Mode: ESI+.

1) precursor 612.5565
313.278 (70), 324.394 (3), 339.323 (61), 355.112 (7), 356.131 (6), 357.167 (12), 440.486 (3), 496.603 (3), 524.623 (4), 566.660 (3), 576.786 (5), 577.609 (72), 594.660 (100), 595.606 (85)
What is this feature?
Tentative composition C37H74NO5+. Much of the strong signal is not assigned to this ion. RT = 62.1 min

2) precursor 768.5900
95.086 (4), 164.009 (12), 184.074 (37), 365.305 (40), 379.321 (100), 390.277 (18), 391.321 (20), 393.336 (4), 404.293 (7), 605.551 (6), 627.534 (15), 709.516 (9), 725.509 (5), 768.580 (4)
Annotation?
Tentative composition C44H83NO7P+. Likely class: Glycerophospholipids. Estimated probability 0.84. RT = 61.5 min

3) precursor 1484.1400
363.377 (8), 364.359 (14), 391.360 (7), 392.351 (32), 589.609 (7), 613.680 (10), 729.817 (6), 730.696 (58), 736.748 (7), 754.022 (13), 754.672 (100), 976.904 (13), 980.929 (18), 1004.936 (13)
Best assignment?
Tentative composition C84H161N2O14P2+. Another ion of the same compound would help confirm this. Much of the strong signal is not assigned to this ion. RT = 61.6 min

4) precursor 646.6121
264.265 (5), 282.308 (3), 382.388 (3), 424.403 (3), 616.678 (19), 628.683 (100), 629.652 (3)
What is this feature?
Tentative composition C42H80NO3+. Much of the strong signal is not assigned to this ion. RT = 61.6 min

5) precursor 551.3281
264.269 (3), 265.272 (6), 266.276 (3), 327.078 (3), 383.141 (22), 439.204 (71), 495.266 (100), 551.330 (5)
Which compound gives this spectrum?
Tentatively bis(2,4-ditert-butylphenyl) phenyl phosphate, CC(C)(C)c1ccc(OP(=O)(Oc2ccccc2)Oc2ccc(C(C)(C)C)cc2C(C)(C)C)c(C(C)(C)C)c1 (C34H47O4P, [M+H]+). Likely class: Organic phosphoric acids and derivatives. Estimated probability 0.55. RT = 59.9 min.
Possible structures for C34H47O4P [M+H]+ (probability): bis(2,4-ditert-butylphenyl) phenyl phosphate, CC(C)(C)c1ccc(OP(=O)(Oc2ccccc2)Oc2ccc(C(C)(C)C)cc2C(C)(C)C)c(C(C)(C)C)c1: 0.55; other: 0.45

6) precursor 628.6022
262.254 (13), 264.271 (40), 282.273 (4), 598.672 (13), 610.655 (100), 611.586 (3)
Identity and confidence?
Ion formula C42H78NO2+; adduct and structure open. This scan alone may not settle the call. Much of the strong signal is not assigned to this ion. RT = 62.9 min

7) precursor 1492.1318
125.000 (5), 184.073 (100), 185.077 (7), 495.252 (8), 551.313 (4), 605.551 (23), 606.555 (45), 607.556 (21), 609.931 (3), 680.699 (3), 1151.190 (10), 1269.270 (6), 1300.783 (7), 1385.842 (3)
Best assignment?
A weak lead: PE 36:1, C41H80NO8P, [2M+H]+. Another ion of the same compound would help confirm this. Estimated probability 0.66. RT = 60.2 min

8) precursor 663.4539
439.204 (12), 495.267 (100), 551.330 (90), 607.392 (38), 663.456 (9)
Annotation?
[M+H]+ of C42H63O4P, probably Tris(2,4-di-tert-butylphenyl)phosphate, CC(C)(C)c1ccc(OP(=O)(Oc2ccc(C(C)(C)C)cc2C(C)(C)C)Oc2ccc(C(C)(C)C)cc2C(C)(C)C)c(C(C)(C)C)c1. Likely class: Organic phosphoric acids and derivatives. Estimated probability 0.80. RT = 61.8 min.
Possible structures for C42H63O4P [M+H]+ (probability): Tris(2,4-di-tert-butylphenyl)phosphate, CC(C)(C)c1ccc(OP(=O)(Oc2ccc(C(C)(C)C)cc2C(C)(C)C)Oc2ccc(C(C)(C)C)cc2C(C)(C)C)c(C(C)(C)C)c1: 0.80; tris(3,5-ditert-butylphenyl) phosphate, CC(C)(C)c1cc(OP(=O)(Oc2cc(C(C)(C)C)cc(C(C)(C)C)c2)Oc2cc(C(C)(C)C)cc(C(C)(C)C)c2)cc(C(C)(C)C)c1: 0.04; other: 0.16

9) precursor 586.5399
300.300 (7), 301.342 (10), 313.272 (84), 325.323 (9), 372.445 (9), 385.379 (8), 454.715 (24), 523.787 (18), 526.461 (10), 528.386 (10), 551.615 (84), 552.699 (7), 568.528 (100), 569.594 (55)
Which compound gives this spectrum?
Tentative composition C35H72NO5+. RT = 61.9 min

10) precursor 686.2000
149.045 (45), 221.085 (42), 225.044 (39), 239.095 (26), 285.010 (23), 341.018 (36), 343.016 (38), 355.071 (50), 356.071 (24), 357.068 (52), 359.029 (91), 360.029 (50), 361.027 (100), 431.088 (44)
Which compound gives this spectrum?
Reads as siloxane background ion. Estimated probability 0.95. RT = 61.6 min

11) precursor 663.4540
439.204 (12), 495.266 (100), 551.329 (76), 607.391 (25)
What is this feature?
[M+H]+ of C42H63O4P, probably Tris(2,4-di-tert-butylphenyl)phosphate, CC(C)(C)c1ccc(OP(=O)(Oc2ccc(C(C)(C)C)cc2C(C)(C)C)Oc2ccc(C(C)(C)C)cc2C(C)(C)C)c(C(C)(C)C)c1. Likely class: Organic phosphoric acids and derivatives. Estimated probability 0.80. RT = 60.7 min.
Possible structures for C42H63O4P [M+H]+ (probability): Tris(2,4-di-tert-butylphenyl)phosphate, CC(C)(C)c1ccc(OP(=O)(Oc2ccc(C(C)(C)C)cc2C(C)(C)C)Oc2ccc(C(C)(C)C)cc2C(C)(C)C)c(C(C)(C)C)c1: 0.80; tris(3,5-ditert-butylphenyl) phosphate, CC(C)(C)c1cc(OP(=O)(Oc2cc(C(C)(C)C)cc(C(C)(C)C)c2)Oc2cc(C(C)(C)C)cc(C(C)(C)C)c2)cc(C(C)(C)C)c1: 0.04; other: 0.16

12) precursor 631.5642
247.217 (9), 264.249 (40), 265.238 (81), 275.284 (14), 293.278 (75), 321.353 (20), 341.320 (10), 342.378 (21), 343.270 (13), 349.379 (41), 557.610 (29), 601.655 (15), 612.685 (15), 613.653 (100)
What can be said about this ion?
Ion formula C41H75O4+; adduct and structure open. This scan alone may not settle the call. Much of the strong signal is not assigned to this ion. RT = 60.3 min

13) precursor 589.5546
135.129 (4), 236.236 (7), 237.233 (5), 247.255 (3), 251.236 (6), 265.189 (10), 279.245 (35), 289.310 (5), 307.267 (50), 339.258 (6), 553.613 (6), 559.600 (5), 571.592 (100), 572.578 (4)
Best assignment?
Ion formula C39H73O3+; adduct and structure open. This scan alone may not settle the call. Much of the strong signal is not assigned to this ion. RT = 61.7 min

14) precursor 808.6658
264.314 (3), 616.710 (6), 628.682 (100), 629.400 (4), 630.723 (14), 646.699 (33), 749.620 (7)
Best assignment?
Ion formula C48H90NO8+; adduct and structure open. This scan alone may not settle the call. RT = 61.4 min

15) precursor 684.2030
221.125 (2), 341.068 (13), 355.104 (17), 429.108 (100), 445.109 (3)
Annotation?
Reads as siloxane background ion. This scan alone may not settle the call. Estimated probability 0.93. RT = 61.6 min

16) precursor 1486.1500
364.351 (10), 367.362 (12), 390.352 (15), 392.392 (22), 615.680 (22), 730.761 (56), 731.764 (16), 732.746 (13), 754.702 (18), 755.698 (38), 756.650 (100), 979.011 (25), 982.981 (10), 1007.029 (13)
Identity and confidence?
Tentative composition C82H164N2NaO14P2+. Another ion of the same compound would help confirm this. Much of the strong signal is not assigned to this ion. RT = 61.7 min

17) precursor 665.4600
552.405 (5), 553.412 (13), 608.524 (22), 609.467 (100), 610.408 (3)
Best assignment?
Tentative composition C42H64O4P+. The selected precursor is its M+2 isotope peak. RT = 60.8 min

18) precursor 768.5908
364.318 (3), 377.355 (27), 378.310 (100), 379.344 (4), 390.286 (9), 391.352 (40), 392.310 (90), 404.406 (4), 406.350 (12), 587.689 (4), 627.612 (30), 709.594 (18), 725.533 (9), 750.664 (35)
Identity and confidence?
Tentative composition C44H83NO7P+. RT = 62.5 min

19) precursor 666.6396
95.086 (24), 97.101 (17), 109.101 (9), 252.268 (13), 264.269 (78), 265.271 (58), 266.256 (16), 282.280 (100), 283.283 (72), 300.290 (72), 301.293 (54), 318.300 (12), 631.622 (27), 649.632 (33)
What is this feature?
Likely the lipid Cer 42:1;O3 (C42H83NO4, [M+H]+). Estimated probability 0.89. RT = 61.0 min

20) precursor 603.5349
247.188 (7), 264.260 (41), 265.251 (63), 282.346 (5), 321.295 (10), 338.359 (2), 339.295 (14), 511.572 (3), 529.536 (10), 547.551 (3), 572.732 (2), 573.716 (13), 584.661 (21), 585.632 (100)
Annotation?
Tentative composition C39H71O4+. Much of the strong signal is not assigned to this ion. RT = 62.3 min

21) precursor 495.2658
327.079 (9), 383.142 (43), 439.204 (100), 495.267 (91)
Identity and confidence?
Tentatively tris(4-tert-butylphenyl) phosphate, CC(C)(C)c1ccc(OP(=O)(Oc2ccc(C(C)(C)C)cc2)Oc2ccc(C(C)(C)C)cc2)cc1 (C30H39O4P, [M+H]+). Likely class: Organic phosphoric acids and derivatives. Estimated probability 0.53. RT = 60.0 min.
Possible structures for C30H39O4P [M+H]+ (probability): tris(4-tert-butylphenyl) phosphate, CC(C)(C)c1ccc(OP(=O)(Oc2ccc(C(C)(C)C)cc2)Oc2ccc(C(C)(C)C)cc2)cc1: 0.53; Tris(tert-butylphenyl) phosphate, CC(C)(C)c1ccccc1OP(=O)(Oc1ccccc1C(C)(C)C)Oc1ccccc1C(C)(C)C: 0.09; tris[4-(2-methylpropyl)phenyl] phosphate, CC(C)Cc1ccc(OP(=O)(Oc2ccc(CC(C)C)cc2)Oc2ccc(CC(C)C)cc2)cc1: 0.06; other: 0.32

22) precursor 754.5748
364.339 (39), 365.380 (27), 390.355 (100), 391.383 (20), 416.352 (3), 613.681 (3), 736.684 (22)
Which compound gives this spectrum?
Ion formula C43H81NO7P+; adduct and structure open. This scan alone may not settle the call. RT = 60.6 min

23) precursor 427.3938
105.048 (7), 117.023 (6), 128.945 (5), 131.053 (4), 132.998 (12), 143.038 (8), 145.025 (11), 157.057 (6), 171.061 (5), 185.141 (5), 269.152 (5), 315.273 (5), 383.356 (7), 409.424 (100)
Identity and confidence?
Ion formula C30H51O+; adduct and structure open. This scan alone may not settle the call. Much of the strong signal is not assigned to this ion. RT = 62.1 min

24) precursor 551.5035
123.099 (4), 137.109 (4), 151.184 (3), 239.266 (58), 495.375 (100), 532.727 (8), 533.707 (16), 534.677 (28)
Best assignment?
Ion formula C35H67O4+; adduct and structure open. This scan alone may not settle the call. RT = 62.0 min

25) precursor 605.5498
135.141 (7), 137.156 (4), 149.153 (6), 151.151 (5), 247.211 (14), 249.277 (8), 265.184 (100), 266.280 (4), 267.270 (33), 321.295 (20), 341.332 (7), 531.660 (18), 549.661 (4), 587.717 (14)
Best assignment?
Ion formula C39H73O4+; adduct and structure open. This scan alone may not settle the call. RT = 61.0 min

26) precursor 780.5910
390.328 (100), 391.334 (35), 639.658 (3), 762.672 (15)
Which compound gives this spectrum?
Tentative composition C45H83NO7P+. Estimated probability 0.72. RT = 61.0 min

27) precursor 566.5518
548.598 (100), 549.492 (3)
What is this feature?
Tentative composition C36H72NO3+. This scan alone may not settle the call. Much of the strong signal is not assigned to this ion. RT = 59.9 min

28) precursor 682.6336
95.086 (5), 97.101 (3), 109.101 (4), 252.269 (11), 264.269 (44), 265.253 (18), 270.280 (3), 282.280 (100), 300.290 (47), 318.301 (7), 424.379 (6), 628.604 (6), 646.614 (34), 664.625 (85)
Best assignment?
A weak lead: Cer 42:1;O4, C42H83NO5, [M+H]+. Estimated probability 0.55. RT = 62.3 min

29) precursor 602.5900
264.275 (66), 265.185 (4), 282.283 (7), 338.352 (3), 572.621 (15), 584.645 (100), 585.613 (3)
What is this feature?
Ion formula C40H76NO2+; adduct and structure open. This scan alone may not settle the call. Much of the strong signal is not assigned to this ion. RT = 62.4 min

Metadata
Source: Homo sapiens
Mass spectrometer: LTQ Orbitrap Velos
Method: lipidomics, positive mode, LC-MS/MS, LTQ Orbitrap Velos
Extract: MPLEx chloroform/methanol, lipid phase
Material: primary human airway epithelial cells
Time: 0 h
Treatment: mock infection
Dataset: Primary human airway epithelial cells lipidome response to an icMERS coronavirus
